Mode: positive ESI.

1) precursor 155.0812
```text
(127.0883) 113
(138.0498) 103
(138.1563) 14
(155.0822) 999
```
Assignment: Ion formula probably C7H11N2O2+. RT 32 s.

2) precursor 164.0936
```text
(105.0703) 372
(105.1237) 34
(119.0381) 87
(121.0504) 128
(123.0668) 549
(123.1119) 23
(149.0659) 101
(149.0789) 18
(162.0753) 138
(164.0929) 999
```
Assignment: The ion is C7H10N5+. RT 36 s.

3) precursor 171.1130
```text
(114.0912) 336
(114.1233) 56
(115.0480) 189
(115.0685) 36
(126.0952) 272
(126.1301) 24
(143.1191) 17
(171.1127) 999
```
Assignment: The ion is C8H15N2O2+. RT 75 s.

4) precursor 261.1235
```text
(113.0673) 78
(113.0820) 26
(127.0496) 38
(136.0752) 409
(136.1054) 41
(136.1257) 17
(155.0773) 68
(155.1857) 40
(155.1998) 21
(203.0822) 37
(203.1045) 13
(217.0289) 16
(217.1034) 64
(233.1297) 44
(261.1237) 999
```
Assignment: Peaks explained: 233.1297 C13H17N2O2+, 136.0752 C8H10NO+. C14H17N2O3+; most likely C14H16N2O3 as [M+H]+. No structure assigned. Confidence 0.80. RT 85 s.
Candidates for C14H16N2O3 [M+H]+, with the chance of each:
29% cyclo(tyrosyl-prolyl), O=C1NC(Cc2ccc(O)cc2)C(=O)N2CCCC12
71% other

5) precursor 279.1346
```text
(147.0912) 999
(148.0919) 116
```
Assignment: Neutral losses: C5H8O4 to 147.0912. [M+H]+ of C14H18N2O4, probably alpha-ribazole, Cc1cc2ncn(C3OC(CO)C(O)C3O)c2cc1C. Confidence 0.81. RT 93 s.
Candidates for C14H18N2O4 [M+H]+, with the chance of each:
81% alpha-ribazole, Cc1cc2ncn(C3OC(CO)C(O)C3O)c2cc1C
19% other

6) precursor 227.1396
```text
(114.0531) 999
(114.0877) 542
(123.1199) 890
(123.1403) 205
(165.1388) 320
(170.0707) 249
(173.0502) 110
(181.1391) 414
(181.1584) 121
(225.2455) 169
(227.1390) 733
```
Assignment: C11H19N2O3+; most likely C11H18N2O3 as [M+H]+. No structure assigned. Some main peaks are unassigned, so the spectrum may be mixed. RT 94 s.

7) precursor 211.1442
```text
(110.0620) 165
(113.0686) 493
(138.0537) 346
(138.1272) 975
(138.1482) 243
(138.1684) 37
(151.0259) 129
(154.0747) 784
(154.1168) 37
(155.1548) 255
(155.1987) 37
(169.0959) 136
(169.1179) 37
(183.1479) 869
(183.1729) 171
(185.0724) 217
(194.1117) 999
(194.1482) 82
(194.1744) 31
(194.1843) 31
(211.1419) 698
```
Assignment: Neutral losses: CO to 183.1479, C3H6 to 169.0959. C11H19N2O2+; most likely C11H18N2O2 as [M+H]+. No structure assigned. RT 100 s.

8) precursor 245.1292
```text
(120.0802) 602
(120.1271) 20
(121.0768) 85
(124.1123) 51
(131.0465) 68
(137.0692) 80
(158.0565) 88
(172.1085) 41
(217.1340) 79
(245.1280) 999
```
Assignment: Neutral losses: CO to 217.1340. Main product ions: 121.0768 C7H9N2+, 120.0802 C8H10N+. Likely cyclo(L-Phe-D-Pro), O=C1NC(Cc2ccccc2)C(=O)N2CCCC12 or a close isomer (C14H16N2O2, [M+H]+). Confidence 0.88. RT 119 s.
Candidates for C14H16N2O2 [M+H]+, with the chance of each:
88% cyclo(L-Phe-D-Pro), O=C1NC(Cc2ccccc2)C(=O)N2CCCC12
12% other

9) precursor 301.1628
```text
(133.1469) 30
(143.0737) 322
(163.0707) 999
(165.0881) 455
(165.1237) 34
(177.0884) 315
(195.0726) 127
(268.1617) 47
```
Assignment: C11H21N6O4+; most likely C11H20N6O4 as [M+H]+. No structure assigned. This scan alone may not settle the call. Confidence 0.83. RT 128 s.

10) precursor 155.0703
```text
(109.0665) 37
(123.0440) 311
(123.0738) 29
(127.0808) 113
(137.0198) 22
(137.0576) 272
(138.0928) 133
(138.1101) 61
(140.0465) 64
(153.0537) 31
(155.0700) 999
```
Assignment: Neutral losses: CH4O to 123.0440. C8H11O3+; most likely C8H10O3 as [M+H]+. No structure assigned. RT 133 s.

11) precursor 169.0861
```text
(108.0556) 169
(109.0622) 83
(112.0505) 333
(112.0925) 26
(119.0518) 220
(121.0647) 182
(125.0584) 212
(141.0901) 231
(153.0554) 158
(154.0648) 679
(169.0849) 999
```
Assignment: Neutral losses: CO to 141.0901. C9H13O3+; most likely C9H12O3 as [M+H]+. No structure assigned. Confidence 0.97. RT 155 s.
Candidates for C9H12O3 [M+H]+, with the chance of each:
30% 1,2,3-trimethoxybenzene, COc1cccc(OC)c1OC
5% 1,3,5-Trimethoxybenzene, COc1cc(OC)cc(OC)c1
65% other

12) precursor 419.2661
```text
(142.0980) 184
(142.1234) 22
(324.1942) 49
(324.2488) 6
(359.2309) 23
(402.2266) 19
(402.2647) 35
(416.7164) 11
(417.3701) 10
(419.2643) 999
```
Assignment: C22H35N4O4+; most likely C22H34N4O4 as [M+H]+. No structure assigned. This scan alone may not settle the call. Confidence 0.71. RT 163 s.

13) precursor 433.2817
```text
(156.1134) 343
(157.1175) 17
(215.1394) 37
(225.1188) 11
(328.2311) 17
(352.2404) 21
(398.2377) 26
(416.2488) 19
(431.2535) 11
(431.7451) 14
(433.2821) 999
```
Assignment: Ion formula probably C23H37N4O4+. This scan alone may not settle the call. Confidence 0.72. RT 171 s.

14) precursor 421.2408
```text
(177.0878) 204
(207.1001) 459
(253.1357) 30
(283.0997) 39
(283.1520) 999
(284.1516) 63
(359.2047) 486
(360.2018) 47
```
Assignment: [M+H]+ of C16H32N6O7, probably COCOCN(COC)c1nc(N(COC)COC)nc(N(COC)COC)n1. Likely class: Organonitrogen compounds. Confidence 0.74. RT 174 s.
Candidates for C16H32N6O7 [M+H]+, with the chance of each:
74% COCOCN(COC)c1nc(N(COC)COC)nc(N(COC)COC)n1
26% other

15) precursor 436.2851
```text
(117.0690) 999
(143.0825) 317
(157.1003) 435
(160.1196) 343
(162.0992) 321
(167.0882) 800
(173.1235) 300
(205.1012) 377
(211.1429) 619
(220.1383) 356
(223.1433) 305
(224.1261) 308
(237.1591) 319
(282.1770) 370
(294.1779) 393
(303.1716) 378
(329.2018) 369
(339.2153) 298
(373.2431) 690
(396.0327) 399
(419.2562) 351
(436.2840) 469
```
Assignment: Neutral losses: NH3 to 419.2562. Ion formula probably C28H38NO3+. This scan alone may not settle the call. Some main peaks are unassigned, so the spectrum may be mixed. RT 187 s.

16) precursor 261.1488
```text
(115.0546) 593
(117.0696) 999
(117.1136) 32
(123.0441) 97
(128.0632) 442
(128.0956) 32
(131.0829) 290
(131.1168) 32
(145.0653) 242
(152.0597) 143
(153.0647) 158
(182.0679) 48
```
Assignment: C16H21O3+; most likely C16H20O3 as [M+H]+. No structure assigned. Confidence 0.88. RT 191 s.
Candidates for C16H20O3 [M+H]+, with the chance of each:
13% C=CC(c1ccccc1)C1CC(O)C(OC)CC1=O
5% propan-2-yl (E)-2-acetyl-5-phenylpent-4-enoate, CC(=O)C(CC=Cc1ccccc1)C(=O)OC(C)C
82% other

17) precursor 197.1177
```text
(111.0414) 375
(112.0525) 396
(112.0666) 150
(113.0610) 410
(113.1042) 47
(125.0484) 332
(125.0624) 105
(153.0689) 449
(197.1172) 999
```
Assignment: Ion formula probably C11H17O3+. RT 205 s.

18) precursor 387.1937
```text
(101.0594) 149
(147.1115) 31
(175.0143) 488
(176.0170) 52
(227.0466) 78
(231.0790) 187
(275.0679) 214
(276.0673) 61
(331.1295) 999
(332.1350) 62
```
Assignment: Neutral losses: C4H8 to 331.1295. Formula: undetermined. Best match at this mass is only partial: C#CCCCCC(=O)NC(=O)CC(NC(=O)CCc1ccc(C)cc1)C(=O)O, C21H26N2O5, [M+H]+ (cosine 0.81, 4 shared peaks). RT 217 s.

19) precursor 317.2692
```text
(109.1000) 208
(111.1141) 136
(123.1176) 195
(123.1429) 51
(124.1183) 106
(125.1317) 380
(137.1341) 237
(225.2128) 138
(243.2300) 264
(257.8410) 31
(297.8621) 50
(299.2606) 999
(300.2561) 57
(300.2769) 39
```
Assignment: The ion is C18H37O4+. This scan alone may not settle the call. RT 293 s.

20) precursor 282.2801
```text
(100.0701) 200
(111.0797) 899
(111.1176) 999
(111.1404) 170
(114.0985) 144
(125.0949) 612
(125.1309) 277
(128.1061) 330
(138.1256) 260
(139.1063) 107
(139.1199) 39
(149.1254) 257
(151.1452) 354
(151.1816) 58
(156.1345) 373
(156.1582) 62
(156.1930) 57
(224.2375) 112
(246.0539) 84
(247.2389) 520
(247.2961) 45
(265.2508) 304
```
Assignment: Neutral losses: NH3 to 265.2508. C18H36NO+; most likely C18H35NO as [M+H]+. No structure assigned. Confidence 0.73. RT 315 s.

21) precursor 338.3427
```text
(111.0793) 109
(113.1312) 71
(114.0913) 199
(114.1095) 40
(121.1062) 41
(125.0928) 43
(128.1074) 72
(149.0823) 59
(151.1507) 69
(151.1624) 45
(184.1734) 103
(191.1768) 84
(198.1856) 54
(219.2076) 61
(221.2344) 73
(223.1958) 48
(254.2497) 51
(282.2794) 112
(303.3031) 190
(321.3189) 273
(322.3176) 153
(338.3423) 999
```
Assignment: Neutral losses: H2O + NH3 to 303.3031, C4H8 to 282.2794. The ion is C22H44NO+. RT 370 s.

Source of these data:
Sample origin: Salinispora goodfellowii
Instrument: 6520 Quadrupole Time-of-Flight LC/MS
Time: day 12
Strain: CNY_666
Extract: ethyl acetate
Medium: A1 medium
Setting: isolation site: Madeira Islands
Project: Salinispora chemotyping project
Tags: salinispora
Accession: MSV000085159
